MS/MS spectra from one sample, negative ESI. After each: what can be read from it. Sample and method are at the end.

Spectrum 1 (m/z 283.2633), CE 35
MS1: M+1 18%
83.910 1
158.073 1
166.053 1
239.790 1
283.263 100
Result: The ion is C18H35O2-. Retention 25.2 min.

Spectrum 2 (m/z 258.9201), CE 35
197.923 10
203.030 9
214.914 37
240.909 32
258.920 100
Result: Reads as inorganic or metal-containing ion. Estimated probability 0.65. Retention 25.2 min.

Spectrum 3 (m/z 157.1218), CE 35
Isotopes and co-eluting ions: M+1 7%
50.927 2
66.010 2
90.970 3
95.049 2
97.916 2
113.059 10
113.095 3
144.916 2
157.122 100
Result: Ion formula probably C9H17O2-. A better scan would help confirm this. Retention 25.2 min.

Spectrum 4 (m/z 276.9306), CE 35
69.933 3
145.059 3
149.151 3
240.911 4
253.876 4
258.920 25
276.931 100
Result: Reads as inorganic or metal-containing ion. Estimated probability 0.65. Retention 25.2 min.

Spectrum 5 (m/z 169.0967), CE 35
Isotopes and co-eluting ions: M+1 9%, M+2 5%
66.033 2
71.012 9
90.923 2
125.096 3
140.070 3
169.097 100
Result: The ion is C8H13N2O2-. A better scan would help confirm this. Retention 25.3 min.

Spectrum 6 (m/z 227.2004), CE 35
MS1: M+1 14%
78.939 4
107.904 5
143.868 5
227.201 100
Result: Ion formula probably C14H27O2-. Retention 25.3 min.

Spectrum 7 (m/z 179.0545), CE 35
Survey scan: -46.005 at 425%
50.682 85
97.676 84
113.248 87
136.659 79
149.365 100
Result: Ion formula probably C6H11O6-. Another ion of the same compound would help confirm this. Some main peaks are unassigned, so the spectrum may be mixed. Retention 25.3 min.

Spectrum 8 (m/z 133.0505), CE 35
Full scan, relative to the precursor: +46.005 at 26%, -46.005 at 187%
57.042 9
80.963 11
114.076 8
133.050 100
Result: Ion formula probably C5H9O4-. Retention 25.4 min.

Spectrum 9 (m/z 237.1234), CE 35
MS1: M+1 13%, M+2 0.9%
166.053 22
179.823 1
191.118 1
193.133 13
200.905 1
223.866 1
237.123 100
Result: Ion formula probably C12H17N2O3-. A better scan would help confirm this. Retention 25.5 min.

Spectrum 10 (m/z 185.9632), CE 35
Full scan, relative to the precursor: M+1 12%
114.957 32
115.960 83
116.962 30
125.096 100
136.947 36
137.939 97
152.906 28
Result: Reads as inorganic or metal-containing ion. Estimated probability 0.80. Retention 25.5 min.

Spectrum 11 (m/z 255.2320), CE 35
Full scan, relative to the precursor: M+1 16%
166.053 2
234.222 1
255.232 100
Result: Ion formula probably C16H31O2-. A better scan would help confirm this. Retention 25.6 min.

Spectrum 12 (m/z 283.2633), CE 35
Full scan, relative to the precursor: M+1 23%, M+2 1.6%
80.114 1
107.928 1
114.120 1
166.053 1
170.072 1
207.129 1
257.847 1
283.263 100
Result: Ion formula probably C18H35O2-. Retention 25.6 min.

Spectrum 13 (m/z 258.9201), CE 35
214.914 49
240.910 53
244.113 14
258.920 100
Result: Reads as inorganic or metal-containing ion. A better scan would help confirm this. Estimated probability 0.78. Retention 25.6 min.

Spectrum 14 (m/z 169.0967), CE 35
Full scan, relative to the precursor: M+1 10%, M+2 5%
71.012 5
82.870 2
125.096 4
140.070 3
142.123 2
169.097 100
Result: The ion is C8H13N2O2-. A better scan would help confirm this. Retention 25.7 min.

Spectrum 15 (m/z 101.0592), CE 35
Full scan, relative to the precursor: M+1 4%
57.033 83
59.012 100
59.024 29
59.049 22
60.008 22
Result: Mass differences fit C2H2O to 59.049, C3H6 to 59.012. No formula scored well. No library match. Retention 25.8 min.

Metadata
Source: Mus musculus
Mass spectrometer: Thermo Q Exactive Orbitrap
Genotype: Akita diabetic dam
Time: embryonic day 15
Treatment: 13C-glucose infusion of dam for 3 hours
Health: diabetic pregnancy (hyperglycemic)
Material: fetal brain
Title: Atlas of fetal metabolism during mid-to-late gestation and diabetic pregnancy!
